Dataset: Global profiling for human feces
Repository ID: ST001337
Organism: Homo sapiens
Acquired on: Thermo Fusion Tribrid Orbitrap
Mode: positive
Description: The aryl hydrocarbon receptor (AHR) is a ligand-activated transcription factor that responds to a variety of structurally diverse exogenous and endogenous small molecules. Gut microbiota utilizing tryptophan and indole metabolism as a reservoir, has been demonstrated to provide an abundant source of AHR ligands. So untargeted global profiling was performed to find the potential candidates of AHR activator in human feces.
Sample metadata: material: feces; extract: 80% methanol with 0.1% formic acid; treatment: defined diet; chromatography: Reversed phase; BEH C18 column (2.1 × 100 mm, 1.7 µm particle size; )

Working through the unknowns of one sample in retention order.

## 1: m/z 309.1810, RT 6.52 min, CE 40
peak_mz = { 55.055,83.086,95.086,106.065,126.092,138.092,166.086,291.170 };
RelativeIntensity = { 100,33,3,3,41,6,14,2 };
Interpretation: Tentative composition C16H25N2O4+. This spectrum alone may not be enough to confirm it. Confidence 0.57.
Annotated peaks: 166.086 = C9H12NO2+; 138.092 = C8H12NO+; 126.092 = C7H12NO+; 83.086 = C6H11+; 55.055 = C4H7+

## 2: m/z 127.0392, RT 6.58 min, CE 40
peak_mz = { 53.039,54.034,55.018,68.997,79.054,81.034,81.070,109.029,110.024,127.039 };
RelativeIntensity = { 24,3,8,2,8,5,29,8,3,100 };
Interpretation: The ion is C6H7O3+. Class: Pyrans. Confidence 1.00.
Annotated peaks: 127.039 = precursor; 109.029 = C6H5O2+; 81.034 = C5H5O+; 68.997 = C3HO2+; 55.018 = C3H3O+; 53.039 = C4H5+

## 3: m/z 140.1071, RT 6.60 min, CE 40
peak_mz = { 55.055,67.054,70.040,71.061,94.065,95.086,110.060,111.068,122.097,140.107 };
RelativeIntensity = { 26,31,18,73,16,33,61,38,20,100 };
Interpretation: C8H14NO+; most likely C8H13NO as [M+H]+. No structure assigned. Confidence 0.88.
Annotated peaks: 140.107 = precursor; 122.097 = C8H12N+; 110.060 = C6H8NO+; 95.086 = C7H11+; 94.065 = C6H8N+; 67.054 = C5H7+; 55.055 = C4H7+

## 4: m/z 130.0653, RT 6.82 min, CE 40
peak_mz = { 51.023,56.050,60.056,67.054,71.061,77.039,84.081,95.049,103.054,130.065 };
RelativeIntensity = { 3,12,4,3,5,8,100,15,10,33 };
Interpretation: Tentative composition C9H8N+. Some main peaks are unassigned, so the spectrum may be mixed. The spectrum may be mixed.

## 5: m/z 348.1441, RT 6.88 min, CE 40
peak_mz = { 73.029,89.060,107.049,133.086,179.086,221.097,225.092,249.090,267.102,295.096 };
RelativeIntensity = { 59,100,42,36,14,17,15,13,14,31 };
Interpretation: C18H22NO6+; most likely C18H18O6 as [M+NH4]+. No structure assigned. Confidence 0.88.
Annotated peaks: 295.096 = C18H15O4+; 267.102 = C17H15O3+; 225.092 = C15H13O2+; 221.097 = C16H13O+; 179.086 = C14H11+; 133.086 = C6H13O3+; 107.049 = C7H7O+; 89.060 = C4H9O2+; 73.029 = C3H5O2+

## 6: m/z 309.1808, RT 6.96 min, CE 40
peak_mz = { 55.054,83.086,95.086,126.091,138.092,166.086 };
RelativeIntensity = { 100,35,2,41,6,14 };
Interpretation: The ion is C16H25N2O4+. A better scan would help confirm this. Confidence 0.95.
Annotated peaks: 166.086 = C9H12NO2+; 138.092 = C8H12NO+; 126.091 = C7H12NO+; 83.086 = C6H11+; 55.054 = C4H7+

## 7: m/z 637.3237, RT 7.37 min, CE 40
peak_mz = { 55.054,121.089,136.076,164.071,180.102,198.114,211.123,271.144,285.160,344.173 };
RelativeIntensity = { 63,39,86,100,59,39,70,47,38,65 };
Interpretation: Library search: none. Formula: undetermined.

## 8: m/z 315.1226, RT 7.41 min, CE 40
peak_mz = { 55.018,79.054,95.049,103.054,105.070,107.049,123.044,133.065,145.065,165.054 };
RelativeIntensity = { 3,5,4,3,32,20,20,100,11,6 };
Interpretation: [M+H]+ of C18H18O5; a weak lead is 6-Hydroxyenterolactone, O=C1OCC(Cc2cccc(O)c2)C1Cc1cc(O)ccc1O or something close to it. Class: Furanoid lignans. Confidence 0.52.
Annotated peaks: 165.054 = C9H9O3+; 145.065 = C10H9O+; 133.065 = C9H9O+; 123.044 = C7H7O2+; 107.049 = C7H7O+; 105.070 = C8H9+; 79.054 = C6H7+
Candidates for C18H18O5 [M+H]+, with the chance of each: 0.26 5-Hydroxyenterolactone, O=C1OCC(Cc2cccc(O)c2)C1Cc1cc(O)cc(O)c1; 0.10 4'-Hydroxyenterolactone, O=C1OCC(Cc2ccc(O)c(O)c2)C1Cc1cccc(O)c1; 0.08 4-Hydroxyenterolactone, O=C1OCC(Cc2cccc(O)c2)C1Cc1ccc(O)c(O)c1; 0.04 6'-Hydroxyenterolactone, O=C1OCC(Cc2cc(O)ccc2O)C1Cc1cccc(O)c1; 0.04 6-Hydroxyenterolactone, O=C1OCC(Cc2cccc(O)c2)C1Cc1cc(O)ccc1O; 0.48 not listed

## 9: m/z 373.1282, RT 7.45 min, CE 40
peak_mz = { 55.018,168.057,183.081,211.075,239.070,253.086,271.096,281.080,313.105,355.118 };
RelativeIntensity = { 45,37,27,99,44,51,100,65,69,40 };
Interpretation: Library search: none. Formula: undetermined. Neutral losses: H2O to 355.118, C6H10O5 to 211.075.

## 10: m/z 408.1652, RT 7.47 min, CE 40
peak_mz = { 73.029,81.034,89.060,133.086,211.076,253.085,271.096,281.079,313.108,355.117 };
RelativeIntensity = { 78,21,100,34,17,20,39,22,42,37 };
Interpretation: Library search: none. Formula: undetermined.

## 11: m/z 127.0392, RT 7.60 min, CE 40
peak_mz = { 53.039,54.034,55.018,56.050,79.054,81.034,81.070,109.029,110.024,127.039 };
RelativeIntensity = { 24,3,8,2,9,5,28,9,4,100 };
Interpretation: The ion is C6H7O3+. Class: Pyrans. Confidence 1.00.
Annotated peaks: 127.039 = precursor; 109.029 = C6H5O2+; 81.034 = C5H5O+; 55.018 = C3H3O+; 53.039 = C4H5+

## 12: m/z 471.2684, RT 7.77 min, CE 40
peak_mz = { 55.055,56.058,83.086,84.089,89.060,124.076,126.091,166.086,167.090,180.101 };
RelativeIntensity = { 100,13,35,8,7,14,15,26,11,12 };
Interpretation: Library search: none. Formula: undetermined.

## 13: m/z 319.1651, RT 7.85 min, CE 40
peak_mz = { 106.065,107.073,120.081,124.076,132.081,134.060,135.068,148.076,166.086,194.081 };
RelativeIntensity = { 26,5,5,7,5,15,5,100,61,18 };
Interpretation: C17H23N2O4+; most likely C17H22N2O4 as [M+H]+. No structure assigned. Confidence 0.86.
Annotated peaks: 194.081 = C10H12NO3+; 166.086 = C9H12NO2+; 148.076 = C9H10NO+; 134.060 = C8H8NO+; 132.081 = C9H10N+; 124.076 = C7H10NO+; 120.081 = C8H10N+; 106.065 = C7H8N+

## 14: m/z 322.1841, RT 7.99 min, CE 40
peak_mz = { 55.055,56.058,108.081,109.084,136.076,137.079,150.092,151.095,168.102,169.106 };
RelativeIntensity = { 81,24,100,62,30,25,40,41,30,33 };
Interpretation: C17H25N2O4+; most likely C17H24N2O4 as [M+H]+. No structure assigned. The selected precursor is its M+1 isotope peak. Confidence 0.81.

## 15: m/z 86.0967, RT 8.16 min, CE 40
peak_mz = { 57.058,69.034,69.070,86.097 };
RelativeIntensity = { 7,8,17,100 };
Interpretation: [M+H]+ of C5H11N; a weak lead is Piperidine, C1CCNCC1 or something close to it. Confidence 0.58.
Annotated peaks: 86.097 = precursor; 69.070 = C5H9+
Candidates for C5H11N [M+H]+, with the chance of each: 0.37 Piperidine, C1CCNCC1; 0.03 2-Methylpyrrolidine, CC1CCCN1; 0.60 not listed

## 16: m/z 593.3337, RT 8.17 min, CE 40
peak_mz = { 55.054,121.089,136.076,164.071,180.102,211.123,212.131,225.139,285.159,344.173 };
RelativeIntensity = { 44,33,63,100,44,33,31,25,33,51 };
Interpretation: Tentative composition C33H45N4O6+. This spectrum alone may not be enough to confirm it. Confidence 0.79.
Annotated peaks: 344.173 = C19H24N2O4+•; 285.159 = C17H21N2O2+; 225.139 = C15H17N2+; 212.131 = C14H16N2+•; 211.123 = C14H15N2+; 180.102 = C10H14NO2+; 164.071 = C9H10NO2+; 136.076 = C8H10NO+; 121.089 = C8H11N+•; 55.054 = C4H7+
Candidates for C33H44N4O6 [M+H]+, with the chance of each: 0.37 Urobilinogen, CCC1=C(C)C(Cc2[nH]c(Cc3[nH]c(CC4NC(=O)C(C)=C4CC)c(C)c3CCC(=O)O)c(CCC(=O)O)c2C)NC1=O; 0.06 CCC=C(C)C(Cc1[nH]c(C=C2N=C(CC3NC(=O)C(C)=C3CC)C(C)=C2CCC(=O)O)c(CCC(=O)O)c1C)NC=O; 0.57 not listed

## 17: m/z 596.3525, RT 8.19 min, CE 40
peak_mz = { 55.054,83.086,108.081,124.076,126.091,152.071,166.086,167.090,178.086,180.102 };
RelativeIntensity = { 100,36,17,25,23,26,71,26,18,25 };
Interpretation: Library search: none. Formula: undetermined.

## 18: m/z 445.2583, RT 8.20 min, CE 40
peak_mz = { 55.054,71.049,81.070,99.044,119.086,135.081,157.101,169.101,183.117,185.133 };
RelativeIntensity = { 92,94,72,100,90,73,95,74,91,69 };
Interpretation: Tentative composition C26H37O6+. A better scan would help confirm this. Confidence 0.83.
Annotated peaks: 185.133 = C14H17+; 183.117 = C14H15+; 169.101 = C13H13+; 157.101 = C12H13+; 135.081 = C9H11O+; 119.086 = C9H11+; 99.044 = C5H7O2+; 81.070 = C6H9+; 71.049 = C4H7O+; 55.054 = C4H7+

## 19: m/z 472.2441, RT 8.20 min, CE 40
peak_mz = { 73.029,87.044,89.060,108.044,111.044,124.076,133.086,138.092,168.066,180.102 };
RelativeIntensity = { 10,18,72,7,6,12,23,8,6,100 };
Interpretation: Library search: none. Tentative formulas, best first: C25H34N3O6+, score 0.13. The spectrum may be mixed.

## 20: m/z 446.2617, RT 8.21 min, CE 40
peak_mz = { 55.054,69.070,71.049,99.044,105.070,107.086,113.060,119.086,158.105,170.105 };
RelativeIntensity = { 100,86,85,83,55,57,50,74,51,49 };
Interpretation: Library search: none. Formula: undetermined.

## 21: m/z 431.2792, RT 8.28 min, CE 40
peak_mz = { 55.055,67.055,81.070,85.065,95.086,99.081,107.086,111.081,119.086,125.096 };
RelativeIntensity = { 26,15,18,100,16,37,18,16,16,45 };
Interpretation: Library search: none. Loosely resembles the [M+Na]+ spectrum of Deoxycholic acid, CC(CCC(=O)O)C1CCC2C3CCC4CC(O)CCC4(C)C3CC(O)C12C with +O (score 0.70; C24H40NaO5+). Tentative formulas, best first: C26H39O5+, score 0.85. Assuming C26H39O5+: peaks explained: 125.096 C8H13O+, 119.086 C9H11+, 111.081 C7H11O+, 107.086 C8H11+, 99.081 C6H11O+, 95.086 C7H11+, 85.065 C5H9O+, 81.070 C6H9+, 67.055 C5H7+, 55.055 C4H7+.

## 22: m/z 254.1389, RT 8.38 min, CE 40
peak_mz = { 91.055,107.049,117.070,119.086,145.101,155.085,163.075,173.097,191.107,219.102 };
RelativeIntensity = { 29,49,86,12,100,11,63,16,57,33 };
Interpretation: [M+NH4]+ of C13H16O4, probably Ibuprofen carboxy acid, CC(Cc1ccc(C(C)C(=O)O)cc1)C(=O)O. Class: Phenylpropanoic acids. Confidence 0.83.
Annotated peaks: 219.102 = C13H15O3+; 191.107 = C12H15O2+; 173.097 = C12H13O+; 163.075 = C10H11O2+; 145.101 = C11H13+; 119.086 = C9H11+; 117.070 = C9H9+; 107.049 = C7H7O+; 91.055 = C7H7+ benzyl/tropylium
Candidates for C13H16O4 [M+NH4]+, with the chance of each: 0.83 Ibuprofen carboxy acid, CC(Cc1ccc(C(C)C(=O)O)cc1)C(=O)O; 0.04 2-[3-(1-carboxyethyl)-5-methylphenyl]propanoic acid, Cc1cc(C(C)C(=O)O)cc(C(C)C(=O)O)c1; 0.13 not listed

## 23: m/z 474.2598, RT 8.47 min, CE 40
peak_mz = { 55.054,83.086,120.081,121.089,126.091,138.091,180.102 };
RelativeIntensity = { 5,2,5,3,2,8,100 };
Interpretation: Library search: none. Tentative formulas, best first: C21H42NNaO7P+, score 0.70; C25H36N3O6+, score 0.10. The first would be C21H42NO7P as [M+Na]+. Assuming C21H42NNaO7P+: main product ions: 180.102 C10H14NO2+, 138.091 C8H12NO+, 120.081 C8H10N+, 55.054 C4H7+.

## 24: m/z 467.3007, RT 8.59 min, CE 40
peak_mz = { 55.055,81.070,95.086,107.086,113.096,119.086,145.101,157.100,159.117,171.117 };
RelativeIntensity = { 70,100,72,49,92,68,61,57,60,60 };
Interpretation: Tentative composition C26H43O7+. Confidence 0.81.
Annotated peaks: 171.117 = C13H15+; 159.117 = C12H15+; 145.101 = C11H13+; 119.086 = C9H11+; 113.096 = C7H13O+; 107.086 = C8H11+; 95.086 = C7H11+; 81.070 = C6H9+; 55.055 = C4H7+

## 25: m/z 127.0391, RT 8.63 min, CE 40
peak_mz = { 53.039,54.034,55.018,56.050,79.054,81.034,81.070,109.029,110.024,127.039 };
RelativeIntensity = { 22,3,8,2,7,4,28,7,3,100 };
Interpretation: The ion is C6H7O3+. Class: Pyrans. Confidence 1.00.
Annotated peaks: 127.039 = precursor; 109.029 = C6H5O2+; 81.034 = C5H5O+; 55.018 = C3H3O+; 53.039 = C4H5+

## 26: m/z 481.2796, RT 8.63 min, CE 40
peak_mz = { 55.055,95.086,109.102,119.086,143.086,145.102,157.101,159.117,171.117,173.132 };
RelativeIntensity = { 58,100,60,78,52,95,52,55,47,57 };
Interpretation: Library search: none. Tentative formulas, best first: C26H41O8+, score 0.82. The first would be C26H40O8 as [M+H]+. Assuming C26H41O8+: assigned ions: 173.132 C13H17+, 171.117 C13H15+, 159.117 C12H15+, 157.101 C12H13+, 145.102 C11H13+, 143.086 C11H11+, 119.086 C9H11+, 109.102 C8H13+, 95.086 C7H11+, 55.055 C4H7+.

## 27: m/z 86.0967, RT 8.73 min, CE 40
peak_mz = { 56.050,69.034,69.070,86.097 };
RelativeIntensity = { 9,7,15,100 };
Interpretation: C5H12N+; most likely C5H11N as [M+H]+. No structure assigned. Confidence 0.87.
Annotated peaks: 86.097 = precursor; 69.070 = C5H9+; 56.050 = C3H6N+
Candidates for C5H11N [M+H]+, with the chance of each: 0.29 Piperidine, C1CCNCC1; 0.05 Cyclopentylamine, NC1CCCC1; 0.66 not listed

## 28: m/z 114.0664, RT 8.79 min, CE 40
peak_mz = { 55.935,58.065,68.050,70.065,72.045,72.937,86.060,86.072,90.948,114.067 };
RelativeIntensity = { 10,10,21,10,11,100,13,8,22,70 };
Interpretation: Tentative composition C4H8N3O+. The spectrum may be mixed.

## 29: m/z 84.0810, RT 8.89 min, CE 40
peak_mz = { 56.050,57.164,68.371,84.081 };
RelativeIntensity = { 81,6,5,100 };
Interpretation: The ion is C5H10N+. A better scan would help confirm this. Confidence 0.98.
Annotated peaks: 84.081 = precursor; 56.050 = C3H6N+
Candidates for C5H9N [M+H]+, with the chance of each: 0.13 Pentanenitrile, CCCCC#N; 0.87 not listed

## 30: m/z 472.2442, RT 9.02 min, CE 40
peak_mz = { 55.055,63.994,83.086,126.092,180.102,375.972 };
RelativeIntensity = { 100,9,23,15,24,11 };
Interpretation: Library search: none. Tentative formulas, best first: C21H40NNaO7P+, score 0.33; C25H34N3O6+, score 0.12.

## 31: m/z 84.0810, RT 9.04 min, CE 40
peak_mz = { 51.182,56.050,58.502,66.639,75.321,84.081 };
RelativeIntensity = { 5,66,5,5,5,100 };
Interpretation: The ion is C5H10N+. A better scan would help confirm this. Confidence 0.98.
Annotated peaks: 84.081 = precursor; 56.050 = C3H6N+
Candidates for C5H11NO [M+H-H2O]+, with the chance of each: 0.16 Prolinol, OCC1CCCN1; 0.84 not listed

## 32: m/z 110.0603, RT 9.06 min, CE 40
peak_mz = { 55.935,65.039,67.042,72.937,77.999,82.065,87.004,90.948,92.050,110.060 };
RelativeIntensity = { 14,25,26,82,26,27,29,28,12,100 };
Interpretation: Tentative composition C6H8NO+.

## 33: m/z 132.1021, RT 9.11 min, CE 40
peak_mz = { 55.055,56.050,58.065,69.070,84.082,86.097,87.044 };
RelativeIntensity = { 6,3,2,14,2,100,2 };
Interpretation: [M+H]+ of C6H13NO2; a weak lead is Isoleucine, CCC(C)C(N)C(=O)O or something close to it. Class: Carboxylic acids and derivatives. Confidence 0.52.
Annotated peaks: 86.097 = C5H12N+; 69.070 = C5H9+; 55.055 = C4H7+
Candidates for C6H13NO2 [M+H]+, with the chance of each: 0.26 Isoleucine, CCC(C)C(N)C(=O)O; 0.09 Leucine, CC(C)CC(N)C(=O)O; 0.03 Norleucine, CCCCC(N)C(=O)O; 0.62 not listed

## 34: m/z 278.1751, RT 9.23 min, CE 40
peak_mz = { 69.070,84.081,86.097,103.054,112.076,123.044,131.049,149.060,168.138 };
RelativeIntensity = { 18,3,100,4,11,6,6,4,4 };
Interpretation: [M+H]+ of C16H23NO3, probably O=C(CCCCc1ccc(O)c(O)c1)N1CCCCC1. Class: Piperidines. Confidence 0.78.
Annotated peaks: 149.060 = C9H9O2+; 131.049 = C9H7O+; 123.044 = C7H7O2+ (piece *Cc1ccc(O)c(O)c1); 112.076 = C6H10NO+ (piece *C(=O)N1CCCCC1); 86.097 = C5H12N+ (piece *N1CCCCC1); 69.070 = C5H9+
Candidates for C16H23NO3 [M+H]+, with the chance of each: 0.78 O=C(CCCCc1ccc(O)c(O)c1)N1CCCCC1; 0.22 not listed
